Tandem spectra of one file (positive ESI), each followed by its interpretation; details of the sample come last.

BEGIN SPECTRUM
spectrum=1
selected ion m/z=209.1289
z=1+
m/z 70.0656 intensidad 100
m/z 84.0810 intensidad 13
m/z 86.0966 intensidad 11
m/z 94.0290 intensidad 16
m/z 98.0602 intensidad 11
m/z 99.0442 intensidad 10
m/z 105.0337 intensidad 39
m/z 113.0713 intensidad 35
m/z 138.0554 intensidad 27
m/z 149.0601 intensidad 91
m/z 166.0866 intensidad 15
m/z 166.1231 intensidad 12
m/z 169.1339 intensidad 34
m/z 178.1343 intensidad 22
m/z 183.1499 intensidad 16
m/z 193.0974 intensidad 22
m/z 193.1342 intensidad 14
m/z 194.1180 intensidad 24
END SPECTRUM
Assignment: Best ion formula, uncertain: C11H17N2O2+. A better scan would help confirm this. tR 139 s.
Fragment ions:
70.0656 = C4H8N+
84.0810 = C5H10N+
86.0966 = C5H12N+
94.0290 = C5H4NO+
98.0602 = C5H8NO+
99.0442 = C5H7O2+
105.0337 = C7H5O+
113.0713 = C5H9N2O+ (C6H8O lost)
138.0554 = C7H8NO2+ (C4H9N lost)
149.0601 = C9H9O2+ (C2H8N2 lost)
166.0866 = C9H12NO2+ (C2H5N lost)
166.1231 = C10H16NO+ (HNCO lost)
193.0974 = C10H13N2O2+ (CH4 lost)

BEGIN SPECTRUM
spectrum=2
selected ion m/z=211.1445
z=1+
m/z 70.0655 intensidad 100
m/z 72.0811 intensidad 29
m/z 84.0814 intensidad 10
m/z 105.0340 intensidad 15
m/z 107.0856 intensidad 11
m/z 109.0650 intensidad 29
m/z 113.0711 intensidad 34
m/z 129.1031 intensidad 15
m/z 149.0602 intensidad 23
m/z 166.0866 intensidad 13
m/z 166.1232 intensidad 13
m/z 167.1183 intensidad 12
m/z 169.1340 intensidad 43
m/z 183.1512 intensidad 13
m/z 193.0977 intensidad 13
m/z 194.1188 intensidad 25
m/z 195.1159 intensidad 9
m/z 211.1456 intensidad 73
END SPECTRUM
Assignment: Ion C11H19N2O2+, likely [M+H]+ of C11H18N2O2; structure open. tR 140 s.
Ranked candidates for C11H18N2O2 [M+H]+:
Cyclo(proline-leucine), CC(C)CC1NC(=O)C2CCCN2C1=O: 0.45
other: 0.55
Fragment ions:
70.0655 = C4H8N+
72.0811 = C4H10N+
84.0814 = C5H10N+
105.0340 = C7H5O+
107.0856 = C8H11+
109.0650 = C7H9O+
113.0711 = C5H9N2O+ (C6H10O lost)
129.1031 = C6H13N2O+ (C5H6O lost)
166.0866 = C9H12NO2+ (C2H7N lost)
166.1232 = C10H16NO+ (CH3NO lost)
167.1183 = C9H15N2O+ (C2H4O lost)
169.1340 = C9H17N2O+ (C2H2O lost)
194.1188 = C11H16NO2+ (NH3 lost)
211.1456 = C11H19N2O2+ (precursor)

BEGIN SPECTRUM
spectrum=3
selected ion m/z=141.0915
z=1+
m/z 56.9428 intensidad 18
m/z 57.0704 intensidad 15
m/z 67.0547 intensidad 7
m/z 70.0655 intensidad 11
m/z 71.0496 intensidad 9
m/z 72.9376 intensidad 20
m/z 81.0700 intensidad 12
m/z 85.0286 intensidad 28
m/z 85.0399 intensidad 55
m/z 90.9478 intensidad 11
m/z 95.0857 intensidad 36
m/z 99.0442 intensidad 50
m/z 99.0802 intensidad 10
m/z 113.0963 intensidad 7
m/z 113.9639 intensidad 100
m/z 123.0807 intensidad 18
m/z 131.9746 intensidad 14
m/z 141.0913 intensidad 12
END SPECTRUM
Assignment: Losses from the precursor: H2O to 123.0807, C3H6 to 99.0442, CH2O2 to 95.0857, C4H8 to 85.0286. By mass alone: 123.0807 C8H11O+, 113.0963 C7H13O+, 99.0802 C6H11O+, 99.0442 C5H7O2+, 95.0857 C7H11+, 85.0399 C3H5N2O+, 85.0286 C4H5O2+, 81.0700 C6H9+, 71.0496 C4H7O+, 70.0655 C4H8N+, 67.0547 C5H7+, 57.0704 C4H9+. tR 141 s.

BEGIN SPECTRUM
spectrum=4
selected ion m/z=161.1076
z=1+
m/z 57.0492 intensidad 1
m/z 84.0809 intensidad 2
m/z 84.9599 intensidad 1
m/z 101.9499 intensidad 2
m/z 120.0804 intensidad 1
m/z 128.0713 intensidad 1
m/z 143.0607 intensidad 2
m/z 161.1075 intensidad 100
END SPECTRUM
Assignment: Best ion formula, uncertain: C10H13N2+. tR 141 s.

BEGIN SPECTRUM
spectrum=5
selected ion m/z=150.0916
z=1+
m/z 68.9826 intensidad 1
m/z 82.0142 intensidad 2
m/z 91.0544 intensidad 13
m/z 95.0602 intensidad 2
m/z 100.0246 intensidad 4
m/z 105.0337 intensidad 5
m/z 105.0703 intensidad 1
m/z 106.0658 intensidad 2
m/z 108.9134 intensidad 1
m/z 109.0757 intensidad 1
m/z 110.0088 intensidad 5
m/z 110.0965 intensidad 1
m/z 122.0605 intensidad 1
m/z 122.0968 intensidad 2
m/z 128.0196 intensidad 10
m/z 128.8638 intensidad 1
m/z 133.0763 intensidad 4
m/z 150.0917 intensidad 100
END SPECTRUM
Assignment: Ion C9H12NO+, likely [M+H]+ of C9H11NO; structure open. tR 142 s.

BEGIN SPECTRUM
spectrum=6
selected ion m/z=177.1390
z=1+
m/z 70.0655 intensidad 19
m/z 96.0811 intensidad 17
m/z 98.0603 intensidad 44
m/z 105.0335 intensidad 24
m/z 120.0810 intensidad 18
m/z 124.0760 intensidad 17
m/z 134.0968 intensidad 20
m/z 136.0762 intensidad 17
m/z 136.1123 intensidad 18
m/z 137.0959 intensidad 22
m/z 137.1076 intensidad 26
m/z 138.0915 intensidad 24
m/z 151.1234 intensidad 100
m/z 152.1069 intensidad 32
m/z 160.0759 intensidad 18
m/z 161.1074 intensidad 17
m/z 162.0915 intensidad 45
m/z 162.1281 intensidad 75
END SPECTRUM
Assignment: Best ion formula, uncertain: C11H17N2+. tR 142 s.

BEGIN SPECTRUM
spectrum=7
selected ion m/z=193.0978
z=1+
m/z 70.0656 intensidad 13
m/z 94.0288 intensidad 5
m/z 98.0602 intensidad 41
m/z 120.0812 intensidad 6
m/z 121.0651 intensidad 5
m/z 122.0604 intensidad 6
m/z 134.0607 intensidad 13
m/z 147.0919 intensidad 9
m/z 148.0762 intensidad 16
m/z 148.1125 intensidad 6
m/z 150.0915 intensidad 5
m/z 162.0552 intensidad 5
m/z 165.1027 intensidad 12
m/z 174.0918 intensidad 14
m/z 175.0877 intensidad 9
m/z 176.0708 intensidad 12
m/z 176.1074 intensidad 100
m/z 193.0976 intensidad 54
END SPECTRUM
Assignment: Best ion formula, uncertain: C10H13N2O2+. A better scan would help confirm this. tR 144 s.

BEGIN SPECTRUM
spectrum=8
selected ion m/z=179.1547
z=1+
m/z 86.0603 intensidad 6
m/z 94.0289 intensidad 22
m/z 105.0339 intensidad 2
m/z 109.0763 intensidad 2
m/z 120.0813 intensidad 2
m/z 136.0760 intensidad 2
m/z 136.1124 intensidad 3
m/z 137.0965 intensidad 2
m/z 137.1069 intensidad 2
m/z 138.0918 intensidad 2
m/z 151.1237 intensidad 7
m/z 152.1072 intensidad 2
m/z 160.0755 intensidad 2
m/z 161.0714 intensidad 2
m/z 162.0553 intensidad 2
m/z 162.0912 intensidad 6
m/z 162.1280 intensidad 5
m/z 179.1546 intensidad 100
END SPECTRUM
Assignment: Best ion formula, uncertain: C11H19N2+. tR 145 s.

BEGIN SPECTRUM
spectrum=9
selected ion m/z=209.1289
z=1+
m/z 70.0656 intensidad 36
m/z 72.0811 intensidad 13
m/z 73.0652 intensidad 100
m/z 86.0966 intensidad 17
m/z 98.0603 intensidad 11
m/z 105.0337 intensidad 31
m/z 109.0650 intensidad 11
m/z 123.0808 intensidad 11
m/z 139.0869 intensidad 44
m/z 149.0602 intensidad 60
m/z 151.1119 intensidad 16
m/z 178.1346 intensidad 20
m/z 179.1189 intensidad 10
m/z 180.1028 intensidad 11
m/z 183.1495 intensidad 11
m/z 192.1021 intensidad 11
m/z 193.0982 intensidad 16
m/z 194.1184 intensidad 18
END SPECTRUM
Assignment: Best ion formula, uncertain: C11H17N2O2+. A better scan would help confirm this. tR 145 s.
Fragment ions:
70.0656 = C4H8N+
72.0811 = C4H10N+
73.0652 = C4H9O+
86.0966 = C5H12N+
98.0603 = C5H8NO+
105.0337 = C7H5O+
109.0650 = C7H9O+
123.0808 = C8H11O+ (C3H6N2O lost)
139.0869 = C7H11N2O+ (C4H6O lost)
149.0602 = C9H9O2+ (C2H8N2 lost)
151.1119 = C10H15O+ (CH2N2O lost)
179.1189 = C10H15N2O+ (CH2O lost)
180.1028 = C10H14NO2+ (CH3N lost)
192.1021 = C11H14NO2+ (NH3 lost)
193.0982 = C10H13N2O2+ (CH4 lost)

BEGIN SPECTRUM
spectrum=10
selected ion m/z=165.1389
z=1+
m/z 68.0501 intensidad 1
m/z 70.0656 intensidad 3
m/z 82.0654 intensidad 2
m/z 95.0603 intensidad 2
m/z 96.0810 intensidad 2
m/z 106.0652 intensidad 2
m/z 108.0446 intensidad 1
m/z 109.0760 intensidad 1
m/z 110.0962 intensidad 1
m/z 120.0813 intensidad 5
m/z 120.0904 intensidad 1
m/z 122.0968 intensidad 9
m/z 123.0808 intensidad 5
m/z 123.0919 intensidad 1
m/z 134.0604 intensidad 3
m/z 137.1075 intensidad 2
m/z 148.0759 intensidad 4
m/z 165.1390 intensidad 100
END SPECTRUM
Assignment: Best ion formula, uncertain: C10H17N2+. tR 145 s.
Ranked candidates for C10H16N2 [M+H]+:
C1=C(C2=NCCCC2)CCCN1: 0.11
other: 0.89
Fragment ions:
68.0501 = C4H6N+ (C6H11N lost)
70.0656 = C4H8N+ (C6H9N lost)
82.0654 = C5H8N+ (C5H9N lost)
95.0603 = C5H7N2+ (C5H10 lost)
96.0810 = C6H10N+ (C4H7N lost)
106.0652 = C7H8N+ (C3H9N lost)
109.0760 = C6H9N2+ (C4H8 lost)
110.0962 = C7H12N+ (C3H5N lost)
120.0813 = C8H10N+ (C2H7N lost)
122.0968 = C8H12N+ (C2H5N lost)
123.0919 = C7H11N2+ (C3H6 lost)
137.1075 = C8H13N2+ (C2H4 lost)
165.1390 = C10H17N2+ (precursor)

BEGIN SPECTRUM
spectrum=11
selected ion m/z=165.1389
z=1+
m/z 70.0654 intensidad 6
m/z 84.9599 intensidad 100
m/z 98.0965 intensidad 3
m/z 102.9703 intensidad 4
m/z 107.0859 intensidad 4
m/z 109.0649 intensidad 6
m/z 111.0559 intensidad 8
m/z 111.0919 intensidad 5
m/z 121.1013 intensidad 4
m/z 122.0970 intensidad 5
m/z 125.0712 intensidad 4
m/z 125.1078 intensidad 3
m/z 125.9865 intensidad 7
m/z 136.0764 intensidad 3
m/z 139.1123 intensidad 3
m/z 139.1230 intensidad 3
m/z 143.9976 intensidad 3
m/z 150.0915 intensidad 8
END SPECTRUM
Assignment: Best ion formula, uncertain: C10H17N2+. A better scan would help confirm this. Some main peaks are unassigned, so the spectrum may be mixed. tR 145 s.

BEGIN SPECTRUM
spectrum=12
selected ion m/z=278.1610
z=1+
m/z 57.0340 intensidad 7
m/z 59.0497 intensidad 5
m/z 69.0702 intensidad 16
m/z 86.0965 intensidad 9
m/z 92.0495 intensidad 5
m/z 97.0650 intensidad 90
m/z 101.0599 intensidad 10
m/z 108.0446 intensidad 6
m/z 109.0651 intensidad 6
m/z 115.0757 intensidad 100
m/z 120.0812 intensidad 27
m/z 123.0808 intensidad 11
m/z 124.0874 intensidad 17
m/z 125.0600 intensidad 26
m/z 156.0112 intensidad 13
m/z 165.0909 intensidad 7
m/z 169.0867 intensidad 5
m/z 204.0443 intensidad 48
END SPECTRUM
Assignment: Ion formula C12H24NO6+; adduct and structure open. A better scan would help confirm this. tR 146 s.
Fragment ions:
57.0340 = C3H5O+
59.0497 = C3H7O+
69.0702 = C5H9+
97.0650 = C6H9O+
101.0599 = C5H9O2+
109.0651 = C7H9O+
115.0757 = C6H11O2+
123.0808 = C8H11O+
125.0600 = C7H9O2+
165.0909 = C10H13O2+
169.0867 = C9H13O3+

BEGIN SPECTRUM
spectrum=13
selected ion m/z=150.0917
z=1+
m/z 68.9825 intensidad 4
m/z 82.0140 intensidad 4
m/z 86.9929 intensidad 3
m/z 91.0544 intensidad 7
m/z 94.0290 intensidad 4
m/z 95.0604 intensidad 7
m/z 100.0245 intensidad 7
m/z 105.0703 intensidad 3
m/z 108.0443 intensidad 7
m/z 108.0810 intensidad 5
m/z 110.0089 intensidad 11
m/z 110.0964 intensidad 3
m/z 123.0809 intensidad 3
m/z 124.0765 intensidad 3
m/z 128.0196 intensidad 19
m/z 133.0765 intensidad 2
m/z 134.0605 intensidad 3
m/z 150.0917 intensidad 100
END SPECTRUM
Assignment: Best ion formula, uncertain: C9H12NO+. tR 146 s.

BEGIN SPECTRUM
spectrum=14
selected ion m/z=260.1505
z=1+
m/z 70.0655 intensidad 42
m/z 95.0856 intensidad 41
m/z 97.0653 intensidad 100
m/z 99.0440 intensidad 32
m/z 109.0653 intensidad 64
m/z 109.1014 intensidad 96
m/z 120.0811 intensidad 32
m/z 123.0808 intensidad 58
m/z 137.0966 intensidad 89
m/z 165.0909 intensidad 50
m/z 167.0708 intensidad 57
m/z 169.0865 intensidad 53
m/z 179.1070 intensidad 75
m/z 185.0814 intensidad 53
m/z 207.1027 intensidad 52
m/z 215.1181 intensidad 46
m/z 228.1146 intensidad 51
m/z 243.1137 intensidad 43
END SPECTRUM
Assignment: Tentative formulas, best first: C12H22NO5+ (score 0.32, explains 86%). Losses from the precursor: C3H9NO2 to 169.0865. By mass alone: 169.0865 C9H13O3+, 137.0966 C9H13O+, 123.0808 C8H11O+, 109.1014 C8H13+, 109.0653 C7H9O+, 99.0440 C5H7O2+, 97.0653 C6H9O+, 95.0856 C7H11+, 70.0655 C4H8N+. Often a marker: 70.0655 (proline immonium); isomers are possible. tR 147 s.

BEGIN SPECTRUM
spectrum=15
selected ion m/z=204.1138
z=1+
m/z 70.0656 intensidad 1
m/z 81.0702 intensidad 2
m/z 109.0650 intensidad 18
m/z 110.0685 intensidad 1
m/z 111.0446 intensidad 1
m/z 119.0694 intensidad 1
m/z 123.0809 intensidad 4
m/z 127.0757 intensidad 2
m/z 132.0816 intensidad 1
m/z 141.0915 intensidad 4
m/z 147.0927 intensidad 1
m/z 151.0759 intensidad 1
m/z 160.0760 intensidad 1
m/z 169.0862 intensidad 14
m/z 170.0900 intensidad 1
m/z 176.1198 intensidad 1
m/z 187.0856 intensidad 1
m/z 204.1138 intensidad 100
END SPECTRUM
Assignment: Best ion formula, uncertain: C11H14N3O+. A better scan would help confirm this. tR 147 s.
Fragment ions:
70.0656 = C4H8N+
81.0702 = C6H9+
109.0650 = C7H9O+ (C4H5N3 lost)
123.0809 = C8H11O+ (C3H3N3 lost)
132.0816 = C9H10N+ (C2H4N2O lost)
147.0927 = C9H11N2+ (C2H3NO lost)
160.0760 = C10H10NO+ (CH4N2 lost)
204.1138 = C11H14N3O+ (precursor)

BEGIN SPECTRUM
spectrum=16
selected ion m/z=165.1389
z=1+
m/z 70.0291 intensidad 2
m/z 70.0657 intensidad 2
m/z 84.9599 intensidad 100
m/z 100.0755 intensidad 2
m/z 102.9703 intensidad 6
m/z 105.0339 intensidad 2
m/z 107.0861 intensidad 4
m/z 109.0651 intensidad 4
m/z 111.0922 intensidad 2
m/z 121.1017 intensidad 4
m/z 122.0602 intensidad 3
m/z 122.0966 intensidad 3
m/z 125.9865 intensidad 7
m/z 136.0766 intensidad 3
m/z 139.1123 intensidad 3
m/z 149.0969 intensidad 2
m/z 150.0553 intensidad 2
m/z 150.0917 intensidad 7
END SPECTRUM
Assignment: Best ion formula, uncertain: C10H17N2+. A better scan would help confirm this. Some main peaks are unassigned, so the spectrum may be mixed. tR 147 s.

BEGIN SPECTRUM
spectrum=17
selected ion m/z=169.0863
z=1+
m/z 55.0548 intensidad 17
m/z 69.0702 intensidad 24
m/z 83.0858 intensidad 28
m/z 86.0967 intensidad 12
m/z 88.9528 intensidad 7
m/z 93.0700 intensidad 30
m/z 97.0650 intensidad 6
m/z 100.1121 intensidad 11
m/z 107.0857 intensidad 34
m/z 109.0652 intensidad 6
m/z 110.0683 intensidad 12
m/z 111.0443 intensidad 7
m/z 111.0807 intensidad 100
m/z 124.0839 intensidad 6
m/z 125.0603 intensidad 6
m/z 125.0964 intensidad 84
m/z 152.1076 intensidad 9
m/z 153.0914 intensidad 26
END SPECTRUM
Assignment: Losses from the precursor: CO2 to 125.0964, C3H2O3 to 83.0858. By mass alone: 153.0914 C9H13O2+, 125.0964 C8H13O+, 125.0603 C7H9O2+, 111.0807 C7H11O+, 111.0443 C6H7O2+, 109.0652 C7H9O+, 107.0857 C8H11+, 97.0650 C6H9O+, 93.0700 C7H9+, 83.0858 C6H11+, 69.0702 C5H9+, 55.0548 C4H7+. tR 148 s.

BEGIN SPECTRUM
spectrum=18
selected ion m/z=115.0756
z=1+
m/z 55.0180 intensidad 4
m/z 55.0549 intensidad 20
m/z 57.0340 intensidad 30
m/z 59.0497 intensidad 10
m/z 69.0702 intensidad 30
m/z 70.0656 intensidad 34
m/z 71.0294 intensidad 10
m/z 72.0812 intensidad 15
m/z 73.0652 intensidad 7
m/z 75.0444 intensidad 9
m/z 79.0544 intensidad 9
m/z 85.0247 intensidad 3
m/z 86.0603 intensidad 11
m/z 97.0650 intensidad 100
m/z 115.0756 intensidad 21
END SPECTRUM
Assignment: Losses from the precursor: H2O to 97.0650, CH2O2 to 69.0702, C2H4O2 to 55.0549. By mass alone: 97.0650 C6H9O+, 86.0603 C4H8NO+, 75.0444 C3H7O2+, 73.0652 C4H9O+, 70.0656 C4H8N+, 69.0702 C5H9+, 59.0497 C3H7O+, 57.0340 C3H5O+, 55.0549 C4H7+. Often a marker: 70.0656 (proline immonium); isomers are possible. tR 148 s.

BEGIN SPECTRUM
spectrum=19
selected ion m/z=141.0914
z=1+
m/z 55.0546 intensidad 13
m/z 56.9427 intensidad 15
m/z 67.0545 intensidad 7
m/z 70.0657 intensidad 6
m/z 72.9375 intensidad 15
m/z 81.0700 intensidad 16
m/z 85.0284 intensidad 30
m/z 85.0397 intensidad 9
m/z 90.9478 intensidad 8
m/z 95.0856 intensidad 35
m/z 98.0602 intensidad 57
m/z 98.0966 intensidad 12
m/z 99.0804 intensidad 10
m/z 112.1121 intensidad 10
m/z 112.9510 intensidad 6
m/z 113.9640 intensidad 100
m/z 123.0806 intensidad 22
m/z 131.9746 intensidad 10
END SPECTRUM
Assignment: Ion C8H13O2+, likely [M+H]+ of C8H12O2; structure open. tR 148 s.

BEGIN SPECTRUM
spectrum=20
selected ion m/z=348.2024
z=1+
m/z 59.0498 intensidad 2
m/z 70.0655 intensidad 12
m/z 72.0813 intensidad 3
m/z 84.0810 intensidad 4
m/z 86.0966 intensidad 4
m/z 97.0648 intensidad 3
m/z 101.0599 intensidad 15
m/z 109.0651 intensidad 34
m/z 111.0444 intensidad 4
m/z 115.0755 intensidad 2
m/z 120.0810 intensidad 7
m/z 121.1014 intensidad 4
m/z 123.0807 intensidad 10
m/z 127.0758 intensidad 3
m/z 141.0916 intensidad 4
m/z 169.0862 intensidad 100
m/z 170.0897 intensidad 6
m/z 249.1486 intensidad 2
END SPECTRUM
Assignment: Ion C16H30NO7+, likely [M+NH4]+ of C16H26O7; structure open. tR 150 s.
Fragment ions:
101.0599 = C5H9O2+
109.0651 = C7H9O+
111.0444 = C6H7O2+
123.0807 = C8H11O+
141.0916 = C8H13O2+
169.0862 = C9H13O3+

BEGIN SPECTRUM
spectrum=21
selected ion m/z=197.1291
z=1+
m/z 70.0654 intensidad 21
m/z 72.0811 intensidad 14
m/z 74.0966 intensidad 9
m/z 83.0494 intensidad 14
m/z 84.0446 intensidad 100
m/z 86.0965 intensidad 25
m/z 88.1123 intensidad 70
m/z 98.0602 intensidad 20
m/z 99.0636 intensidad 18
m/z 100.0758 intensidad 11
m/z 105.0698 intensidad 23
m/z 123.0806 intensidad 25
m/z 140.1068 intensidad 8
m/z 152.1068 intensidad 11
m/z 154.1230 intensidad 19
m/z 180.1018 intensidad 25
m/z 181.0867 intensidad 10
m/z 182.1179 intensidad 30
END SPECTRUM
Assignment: Best ion formula, uncertain: C10H17N2O2+. tR 151 s.
Fragment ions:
70.0654 = C4H8N+
72.0811 = C4H10N+
74.0966 = C4H12N+
83.0494 = C5H7O+
84.0446 = C4H6NO+
86.0965 = C5H12N+
88.1123 = C5H14N+
98.0602 = C5H8NO+ (C5H9NO lost)
100.0758 = C5H10NO+ (C5H7NO lost)
105.0698 = C8H9+ (C2H8N2O2 lost)
123.0806 = C8H11O+ (C2H6N2O lost)
140.1068 = C8H14NO+ (C2H3NO lost)
152.1068 = C9H14NO+ (CH3NO lost)
154.1230 = C9H16NO+ (HNCO lost)
180.1018 = C10H14NO2+ (NH3 lost)

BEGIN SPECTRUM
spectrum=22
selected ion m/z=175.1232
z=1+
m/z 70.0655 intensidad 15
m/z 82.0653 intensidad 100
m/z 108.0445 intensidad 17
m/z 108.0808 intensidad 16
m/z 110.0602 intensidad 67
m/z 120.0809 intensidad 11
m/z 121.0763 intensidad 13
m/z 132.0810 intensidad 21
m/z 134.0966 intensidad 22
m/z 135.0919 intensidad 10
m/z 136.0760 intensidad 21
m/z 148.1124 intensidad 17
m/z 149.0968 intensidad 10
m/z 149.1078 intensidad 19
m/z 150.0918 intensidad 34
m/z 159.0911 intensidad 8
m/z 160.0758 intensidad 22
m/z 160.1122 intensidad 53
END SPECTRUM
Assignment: Best ion formula, uncertain: C11H15N2+. tR 152 s.
Fragment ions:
70.0655 = C4H8N+
82.0653 = C5H8N+ (C6H7N lost)
108.0808 = C7H10N+ (C4H5N lost)
120.0809 = C8H10N+ (C3H5N lost)
121.0763 = C7H9N2+ (C4H6 lost)
132.0810 = C9H10N+ (C2H5N lost)
134.0966 = C9H12N+ (C2H3N lost)
135.0919 = C8H11N2+ (C3H4 lost)
148.1124 = C10H14N+ (HCN lost)
149.1078 = C9H13N2+ (C2H2 lost)
159.0911 = C10H11N2+ (CH4 lost)

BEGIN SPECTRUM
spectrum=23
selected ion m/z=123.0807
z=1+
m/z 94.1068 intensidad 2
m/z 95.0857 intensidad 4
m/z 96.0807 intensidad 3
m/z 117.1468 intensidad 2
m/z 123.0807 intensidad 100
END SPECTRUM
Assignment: Ion C8H11O+, likely [M+H]+ of C8H10O; structure open. tR 153 s.

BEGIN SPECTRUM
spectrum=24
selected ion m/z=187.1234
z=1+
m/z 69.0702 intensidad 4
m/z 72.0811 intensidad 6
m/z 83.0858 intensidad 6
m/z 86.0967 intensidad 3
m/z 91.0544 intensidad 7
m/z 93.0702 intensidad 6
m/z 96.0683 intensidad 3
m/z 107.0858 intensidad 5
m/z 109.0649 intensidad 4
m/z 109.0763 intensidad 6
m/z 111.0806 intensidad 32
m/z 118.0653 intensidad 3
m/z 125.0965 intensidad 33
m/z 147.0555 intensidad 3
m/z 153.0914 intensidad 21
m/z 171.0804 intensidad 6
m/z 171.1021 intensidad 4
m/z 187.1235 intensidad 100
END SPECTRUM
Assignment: Best ion formula, uncertain: C12H15N2+. The call may need more than this one scan. tR 153 s.

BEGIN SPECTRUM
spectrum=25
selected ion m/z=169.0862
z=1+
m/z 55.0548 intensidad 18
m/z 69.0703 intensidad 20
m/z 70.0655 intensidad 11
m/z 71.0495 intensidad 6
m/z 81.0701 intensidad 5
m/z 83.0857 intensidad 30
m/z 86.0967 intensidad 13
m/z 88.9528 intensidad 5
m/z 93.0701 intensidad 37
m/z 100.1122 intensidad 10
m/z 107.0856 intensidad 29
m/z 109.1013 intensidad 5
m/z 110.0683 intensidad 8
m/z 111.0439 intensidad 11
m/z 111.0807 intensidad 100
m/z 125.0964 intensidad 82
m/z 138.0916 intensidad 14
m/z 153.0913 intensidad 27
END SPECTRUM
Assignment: Losses from the precursor: CO2 to 125.0964, C3H2O3 to 83.0857. By mass alone: 125.0964 C8H13O+, 111.0807 C7H11O+, 111.0439 C6H7O2+, 107.0856 C8H11+, 93.0701 C7H9+, 83.0857 C6H11+, 71.0495 C4H7O+, 69.0703 C5H9+, 55.0548 C4H7+. tR 153 s.

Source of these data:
Organism or sample type: Homo sapiens
Instrument: Q Exactive
This injection: method: C18 LC-MS/MS positive mode DDA, Q Exactive; treatment: hydrogen peroxide bleaching; material: tooth crown (enamel and dentin)
Data set: phase 3 300 human teeth samples
Keywords: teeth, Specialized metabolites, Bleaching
